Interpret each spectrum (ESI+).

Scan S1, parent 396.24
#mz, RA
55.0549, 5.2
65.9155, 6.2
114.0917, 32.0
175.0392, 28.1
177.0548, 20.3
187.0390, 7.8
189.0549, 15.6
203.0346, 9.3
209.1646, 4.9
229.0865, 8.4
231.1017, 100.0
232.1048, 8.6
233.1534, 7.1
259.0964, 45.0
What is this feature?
Small ions: 114.0917 C6H12NO+, 55.0549 C4H7+. Observed at 167 s.

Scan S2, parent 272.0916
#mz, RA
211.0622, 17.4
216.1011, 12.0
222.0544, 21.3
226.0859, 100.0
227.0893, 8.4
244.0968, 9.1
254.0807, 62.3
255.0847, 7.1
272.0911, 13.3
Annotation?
No confident match or formula. Observed at 170 s.

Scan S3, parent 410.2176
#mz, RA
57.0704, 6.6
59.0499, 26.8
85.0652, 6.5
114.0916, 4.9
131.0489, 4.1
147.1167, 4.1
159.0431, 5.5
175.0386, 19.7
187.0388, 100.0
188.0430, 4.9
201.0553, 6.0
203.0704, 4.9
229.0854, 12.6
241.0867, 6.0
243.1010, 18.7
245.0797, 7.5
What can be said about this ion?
Small ions: 85.0652 C5H9O+, 57.0704 C4H9+. Observed at 176 s.

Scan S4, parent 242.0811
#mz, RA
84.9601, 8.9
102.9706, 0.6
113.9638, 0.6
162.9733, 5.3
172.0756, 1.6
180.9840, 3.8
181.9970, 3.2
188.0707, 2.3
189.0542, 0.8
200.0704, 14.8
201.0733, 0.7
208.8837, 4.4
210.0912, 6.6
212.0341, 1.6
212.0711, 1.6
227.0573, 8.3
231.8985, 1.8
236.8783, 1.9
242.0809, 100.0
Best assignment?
No confident match or formula. Observed at 215 s.

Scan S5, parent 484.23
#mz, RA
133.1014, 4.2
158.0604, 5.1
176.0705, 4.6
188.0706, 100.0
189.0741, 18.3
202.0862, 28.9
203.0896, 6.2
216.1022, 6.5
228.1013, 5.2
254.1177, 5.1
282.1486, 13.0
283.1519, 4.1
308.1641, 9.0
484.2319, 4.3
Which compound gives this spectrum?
Ion C30H31N2O4+, likely [M+H]+ of C30H30N2O4; structure open. The selected precursor is its M+1 isotope peak. Observed at 223 s.

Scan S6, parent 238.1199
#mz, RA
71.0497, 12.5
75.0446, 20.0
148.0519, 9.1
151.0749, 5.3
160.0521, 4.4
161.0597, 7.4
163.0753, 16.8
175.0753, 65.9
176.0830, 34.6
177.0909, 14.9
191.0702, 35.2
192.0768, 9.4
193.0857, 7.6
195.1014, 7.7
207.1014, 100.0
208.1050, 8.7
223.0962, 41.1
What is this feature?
Small ions: 75.0446 C3H7O2+, 71.0497 C4H7O+. Observed at 225 s.

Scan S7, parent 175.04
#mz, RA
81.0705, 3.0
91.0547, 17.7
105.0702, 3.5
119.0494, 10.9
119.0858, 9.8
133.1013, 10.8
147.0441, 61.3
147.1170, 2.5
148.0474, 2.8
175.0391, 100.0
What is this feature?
No annotation. Observed at 228 s.

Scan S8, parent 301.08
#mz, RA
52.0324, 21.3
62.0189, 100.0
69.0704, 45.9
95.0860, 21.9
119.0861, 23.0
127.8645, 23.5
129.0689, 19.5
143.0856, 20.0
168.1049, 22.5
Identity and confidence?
Small ions: 143.0856 C11H11+, 119.0861 C9H11+, 95.0860 C7H11+, 69.0704 C5H9+. Observed at 239 s.

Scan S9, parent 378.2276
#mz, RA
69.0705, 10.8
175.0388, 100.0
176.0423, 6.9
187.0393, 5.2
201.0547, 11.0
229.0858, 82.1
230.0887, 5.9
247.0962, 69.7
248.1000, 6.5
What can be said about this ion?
Small ions: 69.0705 C5H9+. Observed at 245 s.

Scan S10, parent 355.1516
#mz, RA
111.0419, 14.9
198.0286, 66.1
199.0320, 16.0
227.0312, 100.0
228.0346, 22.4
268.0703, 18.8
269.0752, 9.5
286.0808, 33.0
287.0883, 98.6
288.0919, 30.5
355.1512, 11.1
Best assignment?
Unassigned. Observed at 246 s.

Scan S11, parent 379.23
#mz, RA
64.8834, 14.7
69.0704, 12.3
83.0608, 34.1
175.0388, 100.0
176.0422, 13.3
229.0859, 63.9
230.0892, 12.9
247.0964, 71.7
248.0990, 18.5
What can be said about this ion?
Ion formula probably C21H32NO5+. The selected precursor is its M+1 isotope peak. Observed at 246 s.

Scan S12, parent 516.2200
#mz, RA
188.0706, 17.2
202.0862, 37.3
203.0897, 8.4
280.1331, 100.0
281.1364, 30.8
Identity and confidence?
Not annotated. Observed at 257 s.

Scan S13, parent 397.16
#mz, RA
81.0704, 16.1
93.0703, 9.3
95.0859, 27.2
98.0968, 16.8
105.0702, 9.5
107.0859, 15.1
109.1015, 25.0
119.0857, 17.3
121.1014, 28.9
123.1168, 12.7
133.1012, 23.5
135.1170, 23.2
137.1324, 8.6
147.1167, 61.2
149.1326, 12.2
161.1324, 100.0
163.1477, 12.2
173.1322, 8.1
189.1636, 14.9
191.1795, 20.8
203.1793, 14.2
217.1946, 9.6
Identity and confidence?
Small ions: 173.1322 C13H17+, 161.1324 C12H17+, 149.1326 C11H17+, 147.1167 C11H15+, 137.1324 C10H17+, 135.1170 C10H15+, 133.1012 C10H13+, 123.1168 C9H15+, 121.1014 C9H13+, 119.0857 C9H11+, 109.1015 C8H13+, 107.0859 C8H11+, 105.0702 C8H9+, 98.0968 C6H12N+, 95.0859 C7H11+, 93.0703 C7H9+, 81.0704 C6H9+. Observed at 268 s.

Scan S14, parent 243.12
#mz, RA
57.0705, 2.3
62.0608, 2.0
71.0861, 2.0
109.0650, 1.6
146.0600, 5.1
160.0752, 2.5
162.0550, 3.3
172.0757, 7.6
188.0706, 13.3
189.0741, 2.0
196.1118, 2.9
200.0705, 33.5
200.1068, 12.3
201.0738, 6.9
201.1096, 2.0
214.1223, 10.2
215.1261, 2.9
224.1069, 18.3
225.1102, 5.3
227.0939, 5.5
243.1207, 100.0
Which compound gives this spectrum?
Small ions: 71.0861 C5H11+, 57.0705 C4H9+. Observed at 273 s.

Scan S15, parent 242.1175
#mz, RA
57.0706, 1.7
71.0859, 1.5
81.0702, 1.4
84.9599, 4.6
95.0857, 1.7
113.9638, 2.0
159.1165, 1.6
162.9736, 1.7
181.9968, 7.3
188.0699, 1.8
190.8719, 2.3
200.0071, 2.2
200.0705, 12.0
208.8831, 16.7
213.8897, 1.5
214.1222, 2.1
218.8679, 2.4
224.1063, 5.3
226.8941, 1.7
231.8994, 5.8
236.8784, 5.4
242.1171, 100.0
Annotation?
Small ions: 95.0857 C7H11+, 81.0702 C6H9+, 71.0859 C5H11+, 57.0706 C4H9+. Observed at 276 s.

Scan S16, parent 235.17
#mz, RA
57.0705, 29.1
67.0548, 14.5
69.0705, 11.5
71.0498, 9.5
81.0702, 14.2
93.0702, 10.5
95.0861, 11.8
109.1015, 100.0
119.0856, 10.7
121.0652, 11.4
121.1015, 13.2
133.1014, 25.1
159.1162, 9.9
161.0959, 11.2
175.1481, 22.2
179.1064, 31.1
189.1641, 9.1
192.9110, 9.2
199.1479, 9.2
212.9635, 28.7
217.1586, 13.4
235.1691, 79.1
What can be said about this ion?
Small ions: 133.1014 C10H13+, 121.1015 C9H13+, 121.0652 C8H9O+, 119.0856 C9H11+, 109.1015 C8H13+, 95.0861 C7H11+, 93.0702 C7H9+, 81.0702 C6H9+, 71.0498 C4H7O+, 69.0705 C5H9+, 67.0548 C5H7+, 57.0705 C4H9+. Observed at 286 s.

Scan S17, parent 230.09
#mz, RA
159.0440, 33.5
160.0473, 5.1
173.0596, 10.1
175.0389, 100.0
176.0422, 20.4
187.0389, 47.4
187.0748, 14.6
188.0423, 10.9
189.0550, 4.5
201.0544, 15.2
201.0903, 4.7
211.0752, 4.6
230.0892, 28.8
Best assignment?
Ion C14H13O3+, likely [M+H]+ of C14H12O3; structure open. The selected precursor is its M+1 isotope peak. Observed at 289 s.

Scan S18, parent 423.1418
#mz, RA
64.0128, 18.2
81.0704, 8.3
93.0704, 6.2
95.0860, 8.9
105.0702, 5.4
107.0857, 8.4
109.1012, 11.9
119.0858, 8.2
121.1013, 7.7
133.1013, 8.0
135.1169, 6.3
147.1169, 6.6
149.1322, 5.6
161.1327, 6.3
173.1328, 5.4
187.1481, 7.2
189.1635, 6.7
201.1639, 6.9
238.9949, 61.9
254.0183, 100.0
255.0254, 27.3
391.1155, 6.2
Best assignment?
Small ions: 173.1328 C13H17+, 161.1327 C12H17+, 149.1322 C11H17+, 147.1169 C11H15+, 135.1169 C10H15+, 133.1013 C10H13+, 121.1013 C9H13+, 119.0858 C9H11+, 109.1012 C8H13+, 107.0857 C8H11+, 105.0702 C8H9+, 95.0860 C7H11+, 93.0704 C7H9+, 81.0704 C6H9+. Observed at 293 s.

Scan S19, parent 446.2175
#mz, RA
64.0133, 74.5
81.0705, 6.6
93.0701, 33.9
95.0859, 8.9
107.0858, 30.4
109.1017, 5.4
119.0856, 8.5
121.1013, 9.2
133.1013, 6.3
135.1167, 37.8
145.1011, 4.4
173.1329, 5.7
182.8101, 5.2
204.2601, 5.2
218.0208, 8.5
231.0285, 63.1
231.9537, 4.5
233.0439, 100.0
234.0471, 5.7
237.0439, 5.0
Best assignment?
Small ions: 173.1329 C13H17+, 135.1167 C10H15+, 133.1013 C10H13+, 121.1013 C9H13+, 119.0856 C9H11+, 109.1017 C8H13+, 107.0858 C8H11+, 95.0859 C7H11+, 93.0701 C7H9+, 81.0705 C6H9+. Observed at 293 s.

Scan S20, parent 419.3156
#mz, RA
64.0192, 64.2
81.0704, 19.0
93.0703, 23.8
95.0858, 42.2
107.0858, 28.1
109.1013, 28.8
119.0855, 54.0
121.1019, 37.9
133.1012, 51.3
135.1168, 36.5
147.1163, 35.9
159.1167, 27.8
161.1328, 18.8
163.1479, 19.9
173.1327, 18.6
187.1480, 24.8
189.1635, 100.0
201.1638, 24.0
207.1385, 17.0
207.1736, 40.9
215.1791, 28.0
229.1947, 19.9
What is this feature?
Small ions: 173.1327 C13H17+, 163.1479 C12H19+, 161.1328 C12H17+, 159.1167 C12H15+, 135.1168 C10H15+, 133.1012 C10H13+, 121.1019 C9H13+, 119.0855 C9H11+, 109.1013 C8H13+, 107.0858 C8H11+, 95.0858 C7H11+, 93.0703 C7H9+, 81.0704 C6H9+. Observed at 297 s.

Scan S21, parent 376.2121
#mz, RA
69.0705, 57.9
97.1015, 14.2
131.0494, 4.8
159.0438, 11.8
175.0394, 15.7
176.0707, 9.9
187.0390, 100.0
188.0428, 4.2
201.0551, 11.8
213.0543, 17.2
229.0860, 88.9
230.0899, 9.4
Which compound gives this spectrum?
Small ions: 97.1015 C7H13+, 69.0705 C5H9+. Observed at 297 s.

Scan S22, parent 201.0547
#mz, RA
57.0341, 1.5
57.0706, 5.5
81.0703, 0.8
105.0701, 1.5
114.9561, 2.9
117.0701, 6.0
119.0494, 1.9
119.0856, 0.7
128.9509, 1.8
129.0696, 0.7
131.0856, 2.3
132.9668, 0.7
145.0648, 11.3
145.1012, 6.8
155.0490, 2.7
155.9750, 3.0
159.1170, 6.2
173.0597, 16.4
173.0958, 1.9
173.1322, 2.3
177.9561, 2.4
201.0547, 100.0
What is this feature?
Small ions: 57.0341 C3H5O+. Observed at 298 s.

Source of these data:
Species: Euphorbiaceae
Mass spectrometer: Q-Exactive Plus
Study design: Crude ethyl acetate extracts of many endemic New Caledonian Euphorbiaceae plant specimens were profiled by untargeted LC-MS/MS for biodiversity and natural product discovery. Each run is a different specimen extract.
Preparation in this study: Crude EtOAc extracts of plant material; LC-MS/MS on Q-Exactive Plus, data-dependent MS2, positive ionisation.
Setting: New Caledonia
Extract: ethyl acetate
Material: plant crude extract
Method: Q-Exactive Plus, ddMS2, positive mode
Title: New Caledonian Euphorbiaceae part2
MassIVE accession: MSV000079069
